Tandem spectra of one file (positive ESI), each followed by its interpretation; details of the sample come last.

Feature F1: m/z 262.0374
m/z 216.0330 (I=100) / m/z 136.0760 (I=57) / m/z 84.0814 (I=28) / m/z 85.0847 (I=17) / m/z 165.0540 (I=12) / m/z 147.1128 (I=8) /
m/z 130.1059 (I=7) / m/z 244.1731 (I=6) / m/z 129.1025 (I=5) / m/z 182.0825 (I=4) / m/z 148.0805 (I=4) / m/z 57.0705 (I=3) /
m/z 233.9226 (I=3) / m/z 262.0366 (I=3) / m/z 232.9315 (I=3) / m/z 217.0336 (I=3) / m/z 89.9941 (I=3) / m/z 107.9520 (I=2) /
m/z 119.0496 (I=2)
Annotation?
[M+H]+ of C9H11NO6S; best candidate, uncertain: tyrosine O-sulfate, NC(Cc1ccc(OS(=O)(=O)O)cc1)C(=O)O. Class: Carboxylic acids and derivatives. Confidence 0.69. Eluted at 138 s. Collision energy 30.
Chance of each structure for C9H11NO6S [M+H]+: tyrosine O-sulfate, NC(Cc1ccc(OS(=O)(=O)O)cc1)C(=O)O: 69%; something else: 31%
Annotated peaks: 84.0814 = C5H10N+ (loss of C4H2O6S); 136.0760 = C8H10NO+ (loss of CH2O5S); 182.0825 = C9H12NO3+ (loss of SO3); 216.0330 = C8H10NO4S+ (loss of CH2O2); 262.0366 = C9H12NO6S+ precursor

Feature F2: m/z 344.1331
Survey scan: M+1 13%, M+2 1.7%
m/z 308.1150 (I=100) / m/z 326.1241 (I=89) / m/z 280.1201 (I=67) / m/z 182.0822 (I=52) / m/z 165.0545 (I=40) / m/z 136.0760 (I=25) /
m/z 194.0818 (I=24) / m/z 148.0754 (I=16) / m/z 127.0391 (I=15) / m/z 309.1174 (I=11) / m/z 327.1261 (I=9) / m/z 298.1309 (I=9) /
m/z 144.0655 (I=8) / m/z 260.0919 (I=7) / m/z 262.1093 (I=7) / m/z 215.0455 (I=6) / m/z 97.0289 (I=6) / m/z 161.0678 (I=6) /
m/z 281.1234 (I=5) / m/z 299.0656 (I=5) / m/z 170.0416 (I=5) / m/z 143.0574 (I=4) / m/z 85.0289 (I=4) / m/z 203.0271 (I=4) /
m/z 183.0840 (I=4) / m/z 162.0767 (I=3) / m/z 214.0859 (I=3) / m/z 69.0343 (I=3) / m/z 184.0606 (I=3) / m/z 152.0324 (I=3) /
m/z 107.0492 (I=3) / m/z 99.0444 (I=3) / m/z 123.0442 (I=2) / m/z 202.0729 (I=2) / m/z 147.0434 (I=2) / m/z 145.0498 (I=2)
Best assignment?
[M+H]+ of C15H21NO8; probably N-Fructosyl tyrosine, O=C(O)C(Cc1ccc(O)cc1)NCC1(O)OC(CO)C(O)C1O or a near isomer. Class: Carboxylic acids and derivatives. Confidence 0.81. Eluted at 136 s. Collision energy 30.
Chance of each structure for C15H21NO8 [M+H]+: N-(1-deoxy-fructopyranos-1-yl)-tyrosine betaine, O=C(O)C(Cc1ccc(O)cc1)NCC1(O)OCC(O)C(O)C1O: 18%; N-Fructosyl tyrosine, O=C(O)C(Cc1ccc(O)cc1)NCC1(O)OC(CO)C(O)C1O: 17%; O=C(O)C(Cc1ccc(O)cc1)NCC(=O)C(O)C(O)C(O)CO: 3%; something else: 62%
Annotated peaks: 97.0289 = C5H5O2+; 127.0391 = C6H7O3+; 136.0760 = C8H10NO+; 144.0655 = C6H10NO3+; 148.0754 = C9H10NO+ (loss of C6H12O7); 165.0545 = C9H9O3+ (loss of C6H13NO5); 182.0822 = C9H12NO3+ (loss of C6H10O5); 194.0818 = C10H12NO3+ (loss of C5H10O5); 260.0919 = C14H14NO4+ (loss of CH8O4); 262.1093 = C14H16NO4+ (loss of CH6O4); 308.1150 = C15H18NO6+ (loss of 2 H2O); 326.1241 = C15H20NO7+ (loss of H2O)

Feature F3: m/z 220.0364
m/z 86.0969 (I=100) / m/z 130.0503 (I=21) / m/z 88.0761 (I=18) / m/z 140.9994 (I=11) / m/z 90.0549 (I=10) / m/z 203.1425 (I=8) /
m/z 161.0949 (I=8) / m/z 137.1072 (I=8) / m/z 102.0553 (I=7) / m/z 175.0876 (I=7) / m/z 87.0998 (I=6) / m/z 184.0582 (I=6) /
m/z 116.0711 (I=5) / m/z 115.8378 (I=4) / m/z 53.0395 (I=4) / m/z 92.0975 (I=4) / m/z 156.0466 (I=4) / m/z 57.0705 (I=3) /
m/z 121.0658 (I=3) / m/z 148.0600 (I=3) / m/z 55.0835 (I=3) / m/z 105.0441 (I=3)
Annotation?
Ion C9H11KNO3+, likely [M+K]+ of C9H11NO3; structure open. Eluted at 139 s. Collision energy 30.

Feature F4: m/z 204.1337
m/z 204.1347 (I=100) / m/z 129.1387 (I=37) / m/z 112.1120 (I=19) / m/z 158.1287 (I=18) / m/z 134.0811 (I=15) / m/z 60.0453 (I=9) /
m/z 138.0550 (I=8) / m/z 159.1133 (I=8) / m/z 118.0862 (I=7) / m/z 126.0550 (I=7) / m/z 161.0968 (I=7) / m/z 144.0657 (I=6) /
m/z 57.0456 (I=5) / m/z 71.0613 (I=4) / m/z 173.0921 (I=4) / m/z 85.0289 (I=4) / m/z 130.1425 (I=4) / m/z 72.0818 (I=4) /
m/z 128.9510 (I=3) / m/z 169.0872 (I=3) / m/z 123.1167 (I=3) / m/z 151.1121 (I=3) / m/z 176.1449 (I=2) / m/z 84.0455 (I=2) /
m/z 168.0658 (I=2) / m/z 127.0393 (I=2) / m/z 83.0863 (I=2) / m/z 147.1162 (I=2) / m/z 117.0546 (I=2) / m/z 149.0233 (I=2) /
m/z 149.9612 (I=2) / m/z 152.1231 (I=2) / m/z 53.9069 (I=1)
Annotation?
Best ion formula, uncertain: C8H18N3O3+. Confidence 0.63. Eluted at 134 s. Collision energy 30.
Annotated peaks: 57.0456 = C2H5N2+ (loss of C6H13NO3); 60.0453 = C2H6NO+ (loss of C6H12N2O2); 71.0613 = C3H7N2+ (loss of C5H11NO3); 72.0818 = C4H10N+ (loss of C4H8N2O3); 83.0863 = C6H11+ (loss of C2H7N3O3); 84.0455 = C4H6NO+ (loss of C4H12N2O2); 85.0289 = C4H5O2+ (loss of C4H13N3O); 112.1120 = C7H14N+ (loss of CH4N2O3); 117.0546 = C5H9O3+ (loss of C3H9N3); 118.0862 = C5H12NO2+ (loss of C3H6N2O); 126.0550 = C6H8NO2+ (loss of C2H10N2O); 129.1387 = C7H17N2+ (loss of CHNO3); 134.0811 = C5H12NO3+ (loss of C3H6N2); 144.0657 = C6H10NO3+ (loss of C2H8N2); 158.1287 = C7H16N3O+ (loss of CH2O2); 159.1133 = C7H15N2O2+ (loss of CH3NO); 173.0921 = C7H13N2O3+ (loss of CH5N); 204.1347 = C8H18N3O3+ precursor

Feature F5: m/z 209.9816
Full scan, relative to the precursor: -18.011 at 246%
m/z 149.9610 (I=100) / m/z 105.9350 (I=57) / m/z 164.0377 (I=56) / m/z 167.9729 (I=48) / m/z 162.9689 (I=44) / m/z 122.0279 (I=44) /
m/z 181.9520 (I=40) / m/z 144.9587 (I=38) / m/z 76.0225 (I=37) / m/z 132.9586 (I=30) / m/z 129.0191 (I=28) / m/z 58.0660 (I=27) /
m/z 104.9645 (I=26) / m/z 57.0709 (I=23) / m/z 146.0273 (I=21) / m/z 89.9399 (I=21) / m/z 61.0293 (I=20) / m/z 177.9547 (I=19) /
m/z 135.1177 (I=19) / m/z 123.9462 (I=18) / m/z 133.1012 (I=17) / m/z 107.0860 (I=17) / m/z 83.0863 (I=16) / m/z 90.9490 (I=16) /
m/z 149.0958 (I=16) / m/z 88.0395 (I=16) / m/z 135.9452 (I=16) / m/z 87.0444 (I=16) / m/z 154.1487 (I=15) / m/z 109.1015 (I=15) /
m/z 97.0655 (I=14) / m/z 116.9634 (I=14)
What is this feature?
Likely inorganic or metal-containing ion. A better scan would help confirm this. Confidence 0.78. Eluted at 134 s. Collision energy 30.

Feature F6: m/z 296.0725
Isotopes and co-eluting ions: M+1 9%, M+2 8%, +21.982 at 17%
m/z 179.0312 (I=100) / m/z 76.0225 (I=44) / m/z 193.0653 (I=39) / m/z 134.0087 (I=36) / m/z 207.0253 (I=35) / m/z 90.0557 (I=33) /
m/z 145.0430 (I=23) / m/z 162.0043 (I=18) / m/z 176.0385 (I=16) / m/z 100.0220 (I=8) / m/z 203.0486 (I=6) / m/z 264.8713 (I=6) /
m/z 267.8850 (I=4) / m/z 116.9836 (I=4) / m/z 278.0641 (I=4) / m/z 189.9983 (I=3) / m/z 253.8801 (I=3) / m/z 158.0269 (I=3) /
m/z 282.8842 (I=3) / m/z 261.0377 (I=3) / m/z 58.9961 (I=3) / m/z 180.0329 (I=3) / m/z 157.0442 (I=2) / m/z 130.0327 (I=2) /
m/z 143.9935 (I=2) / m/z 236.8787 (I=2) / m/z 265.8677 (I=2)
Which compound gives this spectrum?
[M+H]+ of C9H17N3O4S2; a weak lead is Cys-Cys-Ala, CC(NC(=O)C(CS)NC(=O)C(N)CS)C(=O)O or something close to it. Class: Carboxylic acids and derivatives. Confidence 0.61. Eluted at 138 s. Collision energy 30.
Chance of each structure for C9H17N3O4S2 [M+H]+: Cys-Cys-Ala, CC(NC(=O)C(CS)NC(=O)C(N)CS)C(=O)O: 61%; something else: 39%
Annotated peaks: 76.0225 = C2H6NS+; 90.0557 = C3H8NO2+; 100.0220 = C4H6NS+ (loss of C5H12N2O4S); 116.9836 = C4H5S2+ (loss of C5H13N3O4); 145.0430 = C5H9N2OS+ (loss of C4H9NO3S); 162.0043 = C5H8NOS2+ (loss of C4H10N2O3); 176.0385 = C6H10NO3S+ (loss of C3H8N2OS); 179.0312 = C5H11N2OS2+ (loss of C4H7NO3); 193.0653 = C6H13N2O3S+ (loss of C3H5NOS); 203.0486 = C7H11N2O3S+ (loss of C2H7NOS)

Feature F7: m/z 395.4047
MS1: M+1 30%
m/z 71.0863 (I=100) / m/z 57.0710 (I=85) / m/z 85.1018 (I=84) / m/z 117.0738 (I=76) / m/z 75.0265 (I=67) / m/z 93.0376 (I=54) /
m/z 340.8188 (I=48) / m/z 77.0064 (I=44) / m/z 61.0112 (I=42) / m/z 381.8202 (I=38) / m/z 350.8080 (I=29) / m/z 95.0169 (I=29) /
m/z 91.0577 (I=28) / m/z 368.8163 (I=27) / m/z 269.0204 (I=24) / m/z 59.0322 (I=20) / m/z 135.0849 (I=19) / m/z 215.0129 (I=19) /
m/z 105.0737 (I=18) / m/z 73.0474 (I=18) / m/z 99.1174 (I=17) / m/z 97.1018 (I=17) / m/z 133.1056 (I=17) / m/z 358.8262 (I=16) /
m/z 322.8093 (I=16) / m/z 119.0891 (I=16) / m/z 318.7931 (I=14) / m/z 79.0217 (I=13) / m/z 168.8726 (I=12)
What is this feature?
Low-mass fragments fit 99.1174 C7H15+, 97.1018 C7H13+, 85.1018 C6H13+, 71.0863 C5H11+. Eluted at 135 s. Collision energy 30.

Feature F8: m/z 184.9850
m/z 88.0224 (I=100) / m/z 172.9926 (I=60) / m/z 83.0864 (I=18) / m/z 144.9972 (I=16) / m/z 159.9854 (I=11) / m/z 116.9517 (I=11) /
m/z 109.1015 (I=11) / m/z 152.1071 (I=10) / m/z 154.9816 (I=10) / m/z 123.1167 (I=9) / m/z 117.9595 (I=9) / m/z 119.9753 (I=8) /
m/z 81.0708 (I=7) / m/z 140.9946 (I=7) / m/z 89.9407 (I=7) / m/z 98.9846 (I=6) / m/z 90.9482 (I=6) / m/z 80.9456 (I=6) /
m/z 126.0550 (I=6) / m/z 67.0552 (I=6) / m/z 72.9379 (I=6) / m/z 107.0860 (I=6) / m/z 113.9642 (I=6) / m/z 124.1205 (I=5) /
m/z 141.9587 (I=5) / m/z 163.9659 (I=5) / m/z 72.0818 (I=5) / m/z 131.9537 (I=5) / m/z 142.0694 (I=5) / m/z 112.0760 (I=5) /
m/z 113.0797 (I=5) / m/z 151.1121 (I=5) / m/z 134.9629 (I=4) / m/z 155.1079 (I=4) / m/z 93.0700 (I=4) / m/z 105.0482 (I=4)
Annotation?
No annotation. The spectrum may be mixed. Eluted at 134 s. Collision energy 30.

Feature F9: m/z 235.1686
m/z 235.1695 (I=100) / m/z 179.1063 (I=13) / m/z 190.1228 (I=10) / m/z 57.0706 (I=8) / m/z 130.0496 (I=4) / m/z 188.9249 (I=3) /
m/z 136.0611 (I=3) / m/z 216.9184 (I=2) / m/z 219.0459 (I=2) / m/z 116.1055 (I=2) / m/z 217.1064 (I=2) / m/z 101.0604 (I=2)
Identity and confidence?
Best ion formula, uncertain: C15H23O2+. Eluted at 133 s. Collision energy 30.

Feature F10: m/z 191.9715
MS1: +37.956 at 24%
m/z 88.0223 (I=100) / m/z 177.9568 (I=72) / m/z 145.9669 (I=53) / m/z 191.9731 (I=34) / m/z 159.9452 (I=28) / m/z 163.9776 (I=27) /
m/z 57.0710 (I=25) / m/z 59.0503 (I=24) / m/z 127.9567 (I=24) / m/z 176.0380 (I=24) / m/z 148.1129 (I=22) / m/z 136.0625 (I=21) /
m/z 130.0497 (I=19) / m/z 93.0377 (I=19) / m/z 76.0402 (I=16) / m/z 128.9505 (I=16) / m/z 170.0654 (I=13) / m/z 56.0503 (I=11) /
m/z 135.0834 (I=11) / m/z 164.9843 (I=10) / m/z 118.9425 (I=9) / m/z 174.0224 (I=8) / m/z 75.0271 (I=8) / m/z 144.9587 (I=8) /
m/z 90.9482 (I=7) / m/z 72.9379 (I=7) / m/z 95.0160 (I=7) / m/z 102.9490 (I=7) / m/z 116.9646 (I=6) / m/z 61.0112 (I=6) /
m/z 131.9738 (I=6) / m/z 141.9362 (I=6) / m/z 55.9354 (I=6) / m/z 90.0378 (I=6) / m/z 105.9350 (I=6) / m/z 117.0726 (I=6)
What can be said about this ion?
Likely inorganic or metal-containing ion. Confidence 0.80. Eluted at 138 s. Collision energy 30.

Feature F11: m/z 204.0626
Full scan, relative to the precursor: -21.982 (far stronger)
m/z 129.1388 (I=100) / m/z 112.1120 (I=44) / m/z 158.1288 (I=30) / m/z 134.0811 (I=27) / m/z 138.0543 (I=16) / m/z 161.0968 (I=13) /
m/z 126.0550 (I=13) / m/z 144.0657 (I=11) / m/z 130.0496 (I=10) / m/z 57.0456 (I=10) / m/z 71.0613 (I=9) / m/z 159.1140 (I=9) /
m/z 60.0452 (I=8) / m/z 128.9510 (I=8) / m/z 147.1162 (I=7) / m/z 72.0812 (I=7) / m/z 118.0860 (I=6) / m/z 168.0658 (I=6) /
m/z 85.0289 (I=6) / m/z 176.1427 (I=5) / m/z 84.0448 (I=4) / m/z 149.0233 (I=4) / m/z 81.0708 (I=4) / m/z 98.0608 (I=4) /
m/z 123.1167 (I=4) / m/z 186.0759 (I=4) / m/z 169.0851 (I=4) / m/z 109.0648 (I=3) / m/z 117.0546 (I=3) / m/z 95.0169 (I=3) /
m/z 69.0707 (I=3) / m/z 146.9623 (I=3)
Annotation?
Composition C9H11NNaO3+; not identified further. This ion alone may not settle the call. Some main peaks are unassigned, so the spectrum may be mixed. Eluted at 135 s. Collision energy 30.

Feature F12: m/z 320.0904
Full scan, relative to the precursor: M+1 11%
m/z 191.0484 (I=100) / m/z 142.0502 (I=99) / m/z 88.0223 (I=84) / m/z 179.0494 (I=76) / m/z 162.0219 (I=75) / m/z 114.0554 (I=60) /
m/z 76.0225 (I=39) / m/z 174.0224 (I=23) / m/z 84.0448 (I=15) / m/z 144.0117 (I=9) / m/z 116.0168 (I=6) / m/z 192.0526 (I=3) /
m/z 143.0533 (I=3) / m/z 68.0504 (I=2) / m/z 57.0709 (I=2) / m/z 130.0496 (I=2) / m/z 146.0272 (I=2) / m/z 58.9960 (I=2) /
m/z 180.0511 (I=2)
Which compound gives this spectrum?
Ion C11H18N3O6S+, likely [M+H]+ of C11H17N3O6S; structure open. Class: Carboxylic acids and derivatives. Confidence 0.86. Eluted at 135 s. Collision energy 30.
Chance of each structure for C11H17N3O6S [M+H]+: NC(CSCN1C(=O)CCC1C(=O)O)C(=O)NCC(=O)O: 19%; something else: 81%
Annotated peaks: 76.0225 = C2H6NS+; 84.0448 = C4H6NO+; 88.0223 = C3H6NS+; 114.0554 = C5H8NO2+; 116.0168 = C4H6NOS+; 142.0502 = C6H8NO3+ (loss of C5H10N2O3S); 144.0117 = C5H6NO2S+ (loss of C6H12N2O4); 174.0224 = C6H8NO3S+ (loss of C5H10N2O3); 179.0494 = C5H11N2O3S+ (loss of C6H7NO3); 191.0484 = C6H11N2O3S+ (loss of C5H7NO3)

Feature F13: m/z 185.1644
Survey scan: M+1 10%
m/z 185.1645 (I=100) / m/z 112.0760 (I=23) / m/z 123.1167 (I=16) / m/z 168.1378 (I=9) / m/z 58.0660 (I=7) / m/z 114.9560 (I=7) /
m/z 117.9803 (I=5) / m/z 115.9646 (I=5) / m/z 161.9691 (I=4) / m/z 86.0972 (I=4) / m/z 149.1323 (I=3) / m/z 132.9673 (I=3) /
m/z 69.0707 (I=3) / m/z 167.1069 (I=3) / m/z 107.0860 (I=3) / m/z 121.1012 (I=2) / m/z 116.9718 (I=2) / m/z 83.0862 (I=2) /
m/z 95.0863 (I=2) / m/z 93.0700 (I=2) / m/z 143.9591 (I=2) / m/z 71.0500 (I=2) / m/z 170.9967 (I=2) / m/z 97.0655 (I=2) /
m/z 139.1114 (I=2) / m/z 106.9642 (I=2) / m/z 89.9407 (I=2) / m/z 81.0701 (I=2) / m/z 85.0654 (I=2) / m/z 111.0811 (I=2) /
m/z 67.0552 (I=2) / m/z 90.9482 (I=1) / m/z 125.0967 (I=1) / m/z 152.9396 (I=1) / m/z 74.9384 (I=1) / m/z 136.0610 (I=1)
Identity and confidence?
Best ion formula, uncertain: C10H21N2O+. Confidence 0.81. Eluted at 134 s. Collision energy 30.
Annotated peaks: 58.0660 = C3H8N+ (loss of C7H13NO); 67.0552 = C5H7+ (loss of C5H14N2O); 69.0707 = C5H9+ (loss of C5H12N2O); 71.0500 = C4H7O+ (loss of C6H14N2); 81.0701 = C6H9+ (loss of C4H12N2O); 83.0862 = C6H11+ (loss of C4H10N2O); 85.0654 = C5H9O+ (loss of C5H12N2); 86.0972 = C5H12N+ (loss of C5H9NO); 93.0700 = C7H9+ (loss of C3H12N2O); 95.0863 = C7H11+ (loss of C3H10N2O); 97.0655 = C6H9O+ (loss of C4H12N2); 107.0860 = C8H11+ (loss of C2H10N2O); 111.0811 = C7H11O+ (loss of C3H10N2); 112.0760 = C6H10NO+ (loss of C4H11N); 121.1012 = C9H13+ (loss of CH8N2O); 123.1167 = C9H15+ (loss of CH6N2O); 125.0967 = C8H13O+ (loss of C2H8N2); 139.1114 = C9H15O+ (loss of CH6N2); 185.1645 = C10H21N2O+ precursor

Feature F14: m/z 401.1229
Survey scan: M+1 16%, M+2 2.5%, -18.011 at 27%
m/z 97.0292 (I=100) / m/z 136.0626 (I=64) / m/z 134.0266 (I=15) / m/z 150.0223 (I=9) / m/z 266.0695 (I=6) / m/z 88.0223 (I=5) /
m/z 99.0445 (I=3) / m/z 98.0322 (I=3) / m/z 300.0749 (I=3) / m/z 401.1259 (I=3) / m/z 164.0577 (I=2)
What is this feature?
[M+H]+ of C14H20N6O6S; best candidate, uncertain: Nc1ncnc2c1ncn2C1OC(CS(=O)CCC(N)C(=O)O)C(O)C1O. Class: 5'-deoxyribonucleosides. Confidence 0.64. Eluted at 133 s. Collision energy 30.
Chance of each structure for C14H20N6O6S [M+H]+: Nc1ncnc2c1ncn2C1OC(CS(=O)CCC(N)C(=O)O)C(O)C1O: 64%; something else: 36%
Annotated peaks: 88.0223 = C3H6NS+; 97.0292 = C5H5O2+; 136.0626 = C5H6N5+; 150.0223 = C4H8NO3S+; 266.0695 = C9H16NO6S+ (loss of C5H5N5); 401.1259 = C14H21N6O6S+ precursor

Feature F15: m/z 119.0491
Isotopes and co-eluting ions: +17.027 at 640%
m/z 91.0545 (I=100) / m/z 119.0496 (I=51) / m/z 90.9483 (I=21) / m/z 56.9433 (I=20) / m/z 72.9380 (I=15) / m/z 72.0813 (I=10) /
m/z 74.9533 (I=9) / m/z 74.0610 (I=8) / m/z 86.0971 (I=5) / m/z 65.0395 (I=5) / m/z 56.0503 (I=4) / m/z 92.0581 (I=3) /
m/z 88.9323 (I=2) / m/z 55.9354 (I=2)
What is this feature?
Best ion formula, uncertain: C8H7O+. Possibly formed in the source. Confidence 0.68. Eluted at 136 s. Collision energy 30.
Annotated peaks: 65.0395 = C5H5+ (loss of C3H2O); 91.0545 = C7H7+ (loss of CO); 119.0496 = C8H7O+ precursor

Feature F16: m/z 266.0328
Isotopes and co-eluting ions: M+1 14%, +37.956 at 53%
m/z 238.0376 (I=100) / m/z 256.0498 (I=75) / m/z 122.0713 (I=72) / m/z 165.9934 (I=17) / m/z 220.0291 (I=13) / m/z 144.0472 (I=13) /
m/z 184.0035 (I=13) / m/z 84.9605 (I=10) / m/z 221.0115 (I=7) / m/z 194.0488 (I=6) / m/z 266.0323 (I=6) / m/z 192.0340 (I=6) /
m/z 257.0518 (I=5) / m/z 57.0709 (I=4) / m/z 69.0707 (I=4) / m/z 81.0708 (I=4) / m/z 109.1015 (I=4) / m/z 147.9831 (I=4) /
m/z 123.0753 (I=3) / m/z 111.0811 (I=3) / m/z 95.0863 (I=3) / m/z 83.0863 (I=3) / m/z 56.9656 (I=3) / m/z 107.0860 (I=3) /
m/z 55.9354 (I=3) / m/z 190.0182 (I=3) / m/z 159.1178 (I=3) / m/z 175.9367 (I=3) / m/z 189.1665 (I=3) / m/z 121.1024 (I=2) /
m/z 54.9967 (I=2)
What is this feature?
Likely calcium adduct ion: CaC10H12NO5+. Confidence 0.89. Eluted at 138 s. Collision energy 30.

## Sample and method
Source: Homo sapiens
Instrument: Agilent 6545 QTOF
Genotype: control (empty vector)
Strain: MDA-MB-231
Extract: 80% methanol
Material: breast cancer cells
Run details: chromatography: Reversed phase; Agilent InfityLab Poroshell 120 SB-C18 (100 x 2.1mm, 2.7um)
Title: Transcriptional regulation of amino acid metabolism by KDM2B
